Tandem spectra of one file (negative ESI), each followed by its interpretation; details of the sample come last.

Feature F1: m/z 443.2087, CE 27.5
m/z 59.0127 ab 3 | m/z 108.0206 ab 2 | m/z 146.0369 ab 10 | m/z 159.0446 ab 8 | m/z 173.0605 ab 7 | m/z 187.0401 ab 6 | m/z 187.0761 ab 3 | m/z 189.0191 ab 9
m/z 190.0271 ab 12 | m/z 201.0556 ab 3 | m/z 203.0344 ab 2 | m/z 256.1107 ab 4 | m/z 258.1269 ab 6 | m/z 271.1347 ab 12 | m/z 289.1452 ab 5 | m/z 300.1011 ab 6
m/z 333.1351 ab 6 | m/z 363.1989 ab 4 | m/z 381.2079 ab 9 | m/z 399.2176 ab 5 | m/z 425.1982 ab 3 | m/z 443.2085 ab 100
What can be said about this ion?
Best ion formula, uncertain: C25H31O7-.
Annotated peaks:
  m/z 443.2085 C25H31O7- (precursor)
  m/z 425.1982 C25H29O6- loss of H2O
  m/z 399.2176 C24H31O5- loss of CO2
  m/z 381.2079 C24H29O4- loss of CH2O3
  m/z 333.1351 C18H21O6-
  m/z 300.1011 C17H16O5-•
  m/z 289.1452 C17H21O4-
  m/z 271.1347 C17H19O3-
  m/z 258.1269 C16H18O3-•
  m/z 256.1107 C16H16O3-•
  m/z 201.0556 C12H9O3-
  m/z 190.0271 C10H6O4-•
  m/z 187.0761 C12H11O2-
  m/z 187.0401 C11H7O3-
  m/z 173.0605 C11H9O2-
  m/z 159.0446 C10H7O2-
  m/z 146.0369 C9H6O2-•

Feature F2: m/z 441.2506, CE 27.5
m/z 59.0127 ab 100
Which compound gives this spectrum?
Tentative formulas, best first: C24H33N4O4- (score 0.31, explains 93%).

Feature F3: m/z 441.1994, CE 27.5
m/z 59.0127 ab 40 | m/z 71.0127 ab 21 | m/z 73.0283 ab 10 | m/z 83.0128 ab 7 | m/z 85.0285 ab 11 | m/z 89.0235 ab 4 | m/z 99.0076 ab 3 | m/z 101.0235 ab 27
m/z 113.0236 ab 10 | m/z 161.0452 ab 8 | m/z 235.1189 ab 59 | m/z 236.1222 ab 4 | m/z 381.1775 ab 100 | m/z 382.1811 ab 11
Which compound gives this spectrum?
Tentative formulas, best first: C19H29N4O8- (score 0.19, explains 90%).

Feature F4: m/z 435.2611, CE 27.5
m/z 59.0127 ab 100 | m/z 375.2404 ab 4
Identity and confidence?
Tentative formulas, best first: C22H35N4O5- (score 0.43, explains 89%).

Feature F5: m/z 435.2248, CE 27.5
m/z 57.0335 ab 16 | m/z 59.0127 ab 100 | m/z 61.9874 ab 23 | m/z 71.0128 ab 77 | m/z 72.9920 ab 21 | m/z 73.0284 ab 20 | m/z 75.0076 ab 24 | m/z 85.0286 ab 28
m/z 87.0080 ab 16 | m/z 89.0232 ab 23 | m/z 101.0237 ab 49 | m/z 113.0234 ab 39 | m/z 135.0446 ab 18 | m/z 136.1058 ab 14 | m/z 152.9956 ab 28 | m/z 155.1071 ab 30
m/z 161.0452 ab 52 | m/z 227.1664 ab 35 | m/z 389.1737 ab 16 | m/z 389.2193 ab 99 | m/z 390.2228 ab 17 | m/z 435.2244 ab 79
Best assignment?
Best ion formula, uncertain: C20H35O10-.

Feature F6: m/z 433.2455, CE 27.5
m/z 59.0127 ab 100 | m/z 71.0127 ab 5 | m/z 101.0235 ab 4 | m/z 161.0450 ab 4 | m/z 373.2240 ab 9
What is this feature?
Tentative formulas, best first: C22H33N4O5- (score 0.12, explains 75%).

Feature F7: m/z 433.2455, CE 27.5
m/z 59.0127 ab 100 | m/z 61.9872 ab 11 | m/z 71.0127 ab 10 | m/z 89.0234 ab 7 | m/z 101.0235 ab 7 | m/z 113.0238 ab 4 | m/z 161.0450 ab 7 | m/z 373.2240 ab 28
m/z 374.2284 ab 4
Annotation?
Tentative formulas, best first: C22H33N4O5- (score 0.09, explains 70%). Precursor loses C2H4O2 to 373.2240.

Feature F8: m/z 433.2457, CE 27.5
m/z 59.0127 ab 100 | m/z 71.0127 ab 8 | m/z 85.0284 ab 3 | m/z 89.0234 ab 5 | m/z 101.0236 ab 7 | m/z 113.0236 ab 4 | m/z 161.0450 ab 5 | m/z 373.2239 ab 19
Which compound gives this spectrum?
Tentative formulas, best first: C22H33N4O5- (score 0.17, explains 76%).

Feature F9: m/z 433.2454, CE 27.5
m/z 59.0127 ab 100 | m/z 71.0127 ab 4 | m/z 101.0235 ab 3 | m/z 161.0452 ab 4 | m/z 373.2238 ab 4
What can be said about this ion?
Tentative formulas, best first: C22H33N4O5- (score 0.10, explains 76%).

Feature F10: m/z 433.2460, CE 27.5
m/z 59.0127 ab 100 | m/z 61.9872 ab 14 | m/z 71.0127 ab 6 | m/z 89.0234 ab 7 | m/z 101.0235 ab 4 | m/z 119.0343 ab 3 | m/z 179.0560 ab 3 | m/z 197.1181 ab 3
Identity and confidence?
Tentative formulas, best first: C22H33N4O5- (score 0.17, explains 76%).

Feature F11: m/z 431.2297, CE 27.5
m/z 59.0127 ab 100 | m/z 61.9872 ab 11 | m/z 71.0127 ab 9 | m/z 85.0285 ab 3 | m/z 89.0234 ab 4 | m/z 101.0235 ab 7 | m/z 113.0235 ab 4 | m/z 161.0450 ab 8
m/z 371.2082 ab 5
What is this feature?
Tentative formulas, best first: C22H31N4O5- (score 0.16, explains 82%).

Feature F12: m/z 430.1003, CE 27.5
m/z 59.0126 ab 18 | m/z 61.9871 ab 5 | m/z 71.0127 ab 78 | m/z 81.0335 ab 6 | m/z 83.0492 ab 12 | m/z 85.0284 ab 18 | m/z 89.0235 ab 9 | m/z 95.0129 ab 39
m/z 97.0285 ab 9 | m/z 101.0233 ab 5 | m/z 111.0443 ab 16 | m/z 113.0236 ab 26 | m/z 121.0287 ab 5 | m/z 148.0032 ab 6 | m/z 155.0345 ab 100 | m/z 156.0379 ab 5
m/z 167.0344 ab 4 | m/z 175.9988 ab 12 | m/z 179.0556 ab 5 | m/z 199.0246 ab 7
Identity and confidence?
Not annotated.

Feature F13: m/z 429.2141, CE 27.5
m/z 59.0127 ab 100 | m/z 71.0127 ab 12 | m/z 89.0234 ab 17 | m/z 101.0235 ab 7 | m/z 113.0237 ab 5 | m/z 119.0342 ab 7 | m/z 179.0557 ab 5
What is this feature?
Tentative formulas, best first: C22H29N4O5- (score 0.28, explains 97%).

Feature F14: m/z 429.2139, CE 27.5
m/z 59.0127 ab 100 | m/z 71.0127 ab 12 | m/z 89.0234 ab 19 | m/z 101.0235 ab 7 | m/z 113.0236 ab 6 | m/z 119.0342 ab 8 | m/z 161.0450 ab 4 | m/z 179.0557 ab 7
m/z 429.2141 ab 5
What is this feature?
Tentative formulas, best first: C22H29N4O5- (score 0.11, explains 97%).

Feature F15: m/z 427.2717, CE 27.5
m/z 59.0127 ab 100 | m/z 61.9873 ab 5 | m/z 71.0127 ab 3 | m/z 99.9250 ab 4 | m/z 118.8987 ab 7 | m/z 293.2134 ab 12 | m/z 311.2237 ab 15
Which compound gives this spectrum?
Tentative formulas, best first: C24H35N4O3- (score 0.22, explains 50%).

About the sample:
Species named by the depositors: Macadamia ternifolia
Instrument: Q Exactive
Title: Reference metabolome of Macadamia ternifolia, several tissues, redundant spectra removed
